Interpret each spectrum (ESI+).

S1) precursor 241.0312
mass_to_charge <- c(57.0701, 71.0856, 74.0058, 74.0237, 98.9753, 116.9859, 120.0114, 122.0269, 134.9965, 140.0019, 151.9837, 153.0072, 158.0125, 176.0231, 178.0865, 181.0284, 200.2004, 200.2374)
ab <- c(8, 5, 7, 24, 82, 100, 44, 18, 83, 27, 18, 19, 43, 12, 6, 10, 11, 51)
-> Ion formula C6H13N2O4S2+; adduct and structure open. Some main peaks are unassigned, so the spectrum may be mixed. RT = 12.2 min

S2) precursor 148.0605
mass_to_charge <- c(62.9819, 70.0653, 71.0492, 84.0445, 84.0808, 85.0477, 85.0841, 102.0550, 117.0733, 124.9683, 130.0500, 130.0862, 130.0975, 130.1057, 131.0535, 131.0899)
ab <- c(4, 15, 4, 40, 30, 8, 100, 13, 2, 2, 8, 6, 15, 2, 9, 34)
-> Tentatively glutamic acid, NC(CCC(=O)O)C(=O)O (C5H9NO4, [M+H]+). Some main peaks are unassigned, so the spectrum may be mixed. RT = 11.8 min

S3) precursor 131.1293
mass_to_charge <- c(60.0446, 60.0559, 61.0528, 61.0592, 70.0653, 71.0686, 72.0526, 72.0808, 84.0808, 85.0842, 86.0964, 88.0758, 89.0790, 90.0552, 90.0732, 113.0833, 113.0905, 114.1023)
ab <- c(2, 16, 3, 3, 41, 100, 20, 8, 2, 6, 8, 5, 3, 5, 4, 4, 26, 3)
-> Ion formula C5H15N4+; adduct and structure open. RT = 11.9 min

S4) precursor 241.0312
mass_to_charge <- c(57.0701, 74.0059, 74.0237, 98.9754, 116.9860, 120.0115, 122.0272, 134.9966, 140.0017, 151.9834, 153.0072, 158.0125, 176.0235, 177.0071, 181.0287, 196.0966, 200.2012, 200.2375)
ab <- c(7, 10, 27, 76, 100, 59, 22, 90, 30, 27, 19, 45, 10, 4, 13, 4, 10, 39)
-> Ion formula C6H13N2O4S2+; adduct and structure open. Some main peaks are unassigned, so the spectrum may be mixed. RT = 12.0 min

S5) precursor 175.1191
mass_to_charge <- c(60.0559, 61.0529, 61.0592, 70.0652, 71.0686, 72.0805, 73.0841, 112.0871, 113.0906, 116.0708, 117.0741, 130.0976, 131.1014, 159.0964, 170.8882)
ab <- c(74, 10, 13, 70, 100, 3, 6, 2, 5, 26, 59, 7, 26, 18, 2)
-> Ion formula C6H15N4O2+; adduct and structure open. Some main peaks are unassigned, so the spectrum may be mixed. RT = 12.2 min

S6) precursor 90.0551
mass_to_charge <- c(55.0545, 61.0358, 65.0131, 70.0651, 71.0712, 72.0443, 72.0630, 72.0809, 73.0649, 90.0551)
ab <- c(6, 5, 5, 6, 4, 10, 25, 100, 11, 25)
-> Ion formula C3H8NO2+; adduct and structure open. Some main peaks are unassigned, so the spectrum may be mixed. RT = 11.9 min

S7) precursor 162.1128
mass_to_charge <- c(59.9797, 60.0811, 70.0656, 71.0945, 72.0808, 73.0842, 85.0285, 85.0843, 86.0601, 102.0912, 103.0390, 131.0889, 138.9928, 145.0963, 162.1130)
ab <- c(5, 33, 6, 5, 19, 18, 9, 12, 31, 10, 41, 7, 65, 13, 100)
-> Ion formula C7H16NO3+; adduct and structure open. RT = 11.4 min.
Assigned peaks: 162.1130 = C7H16NO3+ (precursor) | 103.0390 = C4H7O3+ (C3H9N lost) | 102.0912 = C5H12NO+ (C2H4O2 lost) | 86.0601 = C4H8NO+ (C3H8O2 lost) | 85.0285 = C4H5O2+ (C3H11NO lost) | 72.0808 = C4H10N+ (C3H6O3 lost) | 70.0656 = C4H8N+ (C3H8O3 lost) | 60.0811 = C3H10N+ (C4H6O3 lost)

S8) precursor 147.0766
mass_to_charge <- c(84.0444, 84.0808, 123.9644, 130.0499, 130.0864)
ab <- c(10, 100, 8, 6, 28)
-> Ion formula C5H11N2O3+; adduct and structure open. RT = 11.7 min

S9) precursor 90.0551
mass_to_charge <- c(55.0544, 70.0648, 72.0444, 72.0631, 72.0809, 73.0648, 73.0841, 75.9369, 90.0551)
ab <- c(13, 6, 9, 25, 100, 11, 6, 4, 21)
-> Ion formula C3H8NO2+; adduct and structure open. Some main peaks are unassigned, so the spectrum may be mixed. RT = 12.4 min

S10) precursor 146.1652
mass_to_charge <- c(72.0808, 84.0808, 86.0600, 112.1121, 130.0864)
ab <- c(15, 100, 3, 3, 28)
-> C7H19N3, seen as [M+H]+; assigned to spermidine, NCCCCNCCCN. Some main peaks are unassigned, so the spectrum may be mixed. RT = 12.3 min

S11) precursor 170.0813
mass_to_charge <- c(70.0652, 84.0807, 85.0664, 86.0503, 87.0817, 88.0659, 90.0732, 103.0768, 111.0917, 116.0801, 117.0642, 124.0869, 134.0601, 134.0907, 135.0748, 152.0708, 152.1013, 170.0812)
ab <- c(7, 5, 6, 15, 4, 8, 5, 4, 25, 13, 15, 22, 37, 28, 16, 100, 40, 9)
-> C8H12NO3+; most likely C8H11NO3 as [M+H]+. No structure assigned. RT = 12.2 min

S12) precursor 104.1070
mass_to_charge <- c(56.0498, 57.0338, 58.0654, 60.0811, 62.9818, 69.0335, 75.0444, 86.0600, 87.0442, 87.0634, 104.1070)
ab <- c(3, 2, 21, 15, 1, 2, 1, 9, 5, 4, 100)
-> Tentatively Choline, C[N+](C)(C)CCO (C5H14NO, [M]+). Likely class: Organonitrogen compounds. RT = 11.6 min.
Assigned peaks: 104.1070 = C5H14NO+ (precursor) | 60.0811 = C3H10N+ (C2H4O lost) | 58.0654 = C3H8N+ (C2H6O lost) | 57.0338 = C3H5O+ (C2H9N lost) | 56.0498 = C3H6N+ (C2H8O lost)
Chance of each structure for C5H14NO [M]+: Choline, C[N+](C)(C)CCO (0.55) | something else (0.45)

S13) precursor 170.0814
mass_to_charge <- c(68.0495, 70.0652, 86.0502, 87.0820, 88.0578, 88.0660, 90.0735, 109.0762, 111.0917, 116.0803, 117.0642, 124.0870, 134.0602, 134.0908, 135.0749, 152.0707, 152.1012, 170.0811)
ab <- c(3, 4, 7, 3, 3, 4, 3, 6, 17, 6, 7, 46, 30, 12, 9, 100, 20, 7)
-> C8H12NO3+; most likely C8H11NO3 as [M+H]+. No structure assigned. A better scan would help confirm this. RT = 11.5 min.
Assigned peaks: 170.0811 = C8H12NO3+ (precursor) | 152.0707 = C8H10NO2+ (H2O lost) | 134.0602 = C8H8NO+ (2 H2O lost) | 70.0652 = C4H8N+ (C4H4O3 lost)
Chance of each structure for C8H11NO3 [M+H]+: pyridoxine, Cc1ncc(CO)c(CO)c1O (0.39) | Norepinephrine, NCC(O)c1ccc(O)c(O)c1 (0.06) | something else (0.55)

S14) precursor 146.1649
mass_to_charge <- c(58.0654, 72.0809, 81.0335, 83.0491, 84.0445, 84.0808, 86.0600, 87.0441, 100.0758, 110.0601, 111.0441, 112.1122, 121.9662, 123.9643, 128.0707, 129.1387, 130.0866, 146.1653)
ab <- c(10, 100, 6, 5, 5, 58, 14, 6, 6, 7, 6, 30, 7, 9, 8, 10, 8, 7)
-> [M+H]+ of C7H19N3; probably spermidine, NCCCCNCCCN or a near isomer. Likely class: Organonitrogen compounds. RT = 12.1 min.
Assigned peaks: 146.1653 = C7H20N3+ (precursor) | 129.1387 = C7H17N2+ (NH3 lost) | 72.0809 = C4H10N+ (C3H10N2 lost) | 58.0654 = C3H8N+ (C4H12N2 lost)
Chance of each structure for C7H19N3 [M+H]+: spermidine, NCCCCNCCCN (0.43) | something else (0.57)

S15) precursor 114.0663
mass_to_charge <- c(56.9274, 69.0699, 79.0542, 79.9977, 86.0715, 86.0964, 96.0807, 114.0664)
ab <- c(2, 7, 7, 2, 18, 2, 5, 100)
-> Ion formula C4H8N3O+; adduct and structure open. A better scan would help confirm this. RT = 11.6 min

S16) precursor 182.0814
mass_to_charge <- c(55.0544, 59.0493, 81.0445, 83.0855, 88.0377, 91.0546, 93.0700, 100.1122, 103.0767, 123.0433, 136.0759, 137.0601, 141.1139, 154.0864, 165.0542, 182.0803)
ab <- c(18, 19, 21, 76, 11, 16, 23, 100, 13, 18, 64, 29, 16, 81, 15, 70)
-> Ion formula C9H12NO3+; adduct and structure open. RT = 11.5 min.
Assigned peaks: 182.0803 = C9H12NO3+ (precursor) | 165.0542 = C9H9O3+ (NH3 lost) | 154.0864 = C8H12NO2+ (CO lost) | 137.0601 = C8H9O2+ (CH3NO lost) | 136.0759 = C8H10NO+ (CH2O2 lost) | 123.0433 = C7H7O2+ (C2H5NO lost) | 93.0700 = C7H9+ (C2H3NO3 lost) | 91.0546 = C7H7+ (C2H5NO3 lost) | 83.0855 = C6H11+ (C3HNO3 lost) | 59.0493 = C3H7O+ (C6H5NO2 lost) | 55.0544 = C4H7+ (C5H5NO3 lost)
Chance of each structure for C9H11NO3 [M+H]+: Tyrosine, NC(Cc1ccc(O)cc1)C(=O)O (0.15) | CC12C(=O)N=C(O)C1C1CCC2O1 (0.05) | something else (0.80)

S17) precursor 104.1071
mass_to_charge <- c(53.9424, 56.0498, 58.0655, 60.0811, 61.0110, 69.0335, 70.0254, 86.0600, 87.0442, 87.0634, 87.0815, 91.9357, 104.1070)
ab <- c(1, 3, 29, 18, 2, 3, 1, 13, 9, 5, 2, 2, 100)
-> Tentatively Choline, C[N+](C)(C)CCO (C5H14NO, [M]+). Likely class: Organonitrogen compounds. RT = 12.2 min.
Assigned peaks: 104.1070 = C5H14NO+ (precursor) | 60.0811 = C3H10N+ (C2H4O lost) | 58.0655 = C3H8N+ (C2H6O lost) | 56.0498 = C3H6N+ (C2H8O lost)
Chance of each structure for C5H14NO [M]+: Choline, C[N+](C)(C)CCO (0.55) | something else (0.45)

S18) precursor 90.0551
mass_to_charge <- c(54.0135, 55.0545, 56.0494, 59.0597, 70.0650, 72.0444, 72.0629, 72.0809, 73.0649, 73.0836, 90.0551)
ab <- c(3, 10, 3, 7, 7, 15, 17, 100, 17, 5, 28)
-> Ion formula C3H8NO2+; adduct and structure open. Possibly formed in the source. RT = 11.7 min

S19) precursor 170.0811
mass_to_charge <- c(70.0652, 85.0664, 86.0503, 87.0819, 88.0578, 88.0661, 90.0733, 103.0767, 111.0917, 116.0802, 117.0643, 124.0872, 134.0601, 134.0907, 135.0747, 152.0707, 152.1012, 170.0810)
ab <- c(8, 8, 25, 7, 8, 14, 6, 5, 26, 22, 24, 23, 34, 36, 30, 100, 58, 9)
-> C8H12NO3+; most likely C8H11NO3 as [M+H]+. No structure assigned. Some main peaks are unassigned, so the spectrum may be mixed. RT = 12.0 min

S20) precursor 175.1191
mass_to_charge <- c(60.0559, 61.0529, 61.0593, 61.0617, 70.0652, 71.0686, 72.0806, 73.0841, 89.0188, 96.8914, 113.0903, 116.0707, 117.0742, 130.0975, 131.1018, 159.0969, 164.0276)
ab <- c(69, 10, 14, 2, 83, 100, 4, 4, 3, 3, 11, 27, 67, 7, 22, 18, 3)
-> Ion formula C6H15N4O2+; adduct and structure open. Some main peaks are unassigned, so the spectrum may be mixed. RT = 11.9 min

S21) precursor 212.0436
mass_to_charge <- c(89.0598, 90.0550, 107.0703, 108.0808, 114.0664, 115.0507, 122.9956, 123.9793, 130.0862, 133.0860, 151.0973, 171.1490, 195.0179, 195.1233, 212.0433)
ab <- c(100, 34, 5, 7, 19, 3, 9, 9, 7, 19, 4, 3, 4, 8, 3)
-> [M+H]+ of C4H10N3O5P, probably Phosphocreatine, CN(CC(=O)O)C(=N)NP(=O)(O)O. Likely class: Carboxylic acids and derivatives. RT = 11.8 min.
Assigned peaks: 212.0433 = C4H11N3O5P+ (precursor) | 123.9793 = CH3NO4P+ (C3H8N2O lost) | 114.0664 = C4H8N3O+ (H3PO4 lost) | 90.0550 = C3H8NO2+ (CH3N2O3P lost)
Chance of each structure for C4H10N3O5P [M+H]+: Phosphocreatine, CN(CC(=O)O)C(=N)NP(=O)(O)O (0.71) | something else (0.29)

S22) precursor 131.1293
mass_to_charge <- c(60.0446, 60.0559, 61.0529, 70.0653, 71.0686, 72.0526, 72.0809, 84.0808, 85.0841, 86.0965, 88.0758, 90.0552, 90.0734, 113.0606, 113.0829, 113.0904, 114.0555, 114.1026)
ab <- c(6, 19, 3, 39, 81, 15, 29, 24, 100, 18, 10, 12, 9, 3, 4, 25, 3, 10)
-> Ion formula C5H15N4+; adduct and structure open. RT = 12.4 min

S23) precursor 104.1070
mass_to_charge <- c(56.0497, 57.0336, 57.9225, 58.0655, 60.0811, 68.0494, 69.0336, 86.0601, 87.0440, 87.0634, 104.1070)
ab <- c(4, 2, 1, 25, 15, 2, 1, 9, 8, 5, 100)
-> Tentatively Choline, C[N+](C)(C)CCO (C5H14NO, [M]+). Likely class: Organonitrogen compounds. RT = 11.9 min.
Assigned peaks: 104.1070 = C5H14NO+ (precursor) | 60.0811 = C3H10N+ (C2H4O lost) | 58.0655 = C3H8N+ (C2H6O lost) | 57.0336 = C3H5O+ (C2H9N lost) | 56.0497 = C3H6N+ (C2H8O lost)
Chance of each structure for C5H14NO [M]+: Choline, C[N+](C)(C)CCO (0.55) | something else (0.45)

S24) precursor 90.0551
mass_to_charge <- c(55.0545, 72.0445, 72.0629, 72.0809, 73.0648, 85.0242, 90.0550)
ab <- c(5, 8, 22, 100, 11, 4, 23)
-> Ion formula C3H8NO2+; adduct and structure open. Some main peaks are unassigned, so the spectrum may be mixed. RT = 12.1 min

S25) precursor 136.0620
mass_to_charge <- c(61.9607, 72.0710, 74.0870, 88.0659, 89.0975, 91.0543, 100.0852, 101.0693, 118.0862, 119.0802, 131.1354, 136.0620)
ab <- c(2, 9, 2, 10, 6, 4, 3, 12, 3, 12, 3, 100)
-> Best ion formula, uncertain: C5H6N5+. Possibly formed in the source. RT = 11.6 min

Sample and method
Organism or sample type: Mus musculus
Acquired on: Q Exactive
Material: bone marrow-derived macrophages
Method: Q Exactive; 13C6-glucose labelling
Title: Hexokinase BMDM Metabolomics fully labeled carbon glucose
Keywords: Hexokinase
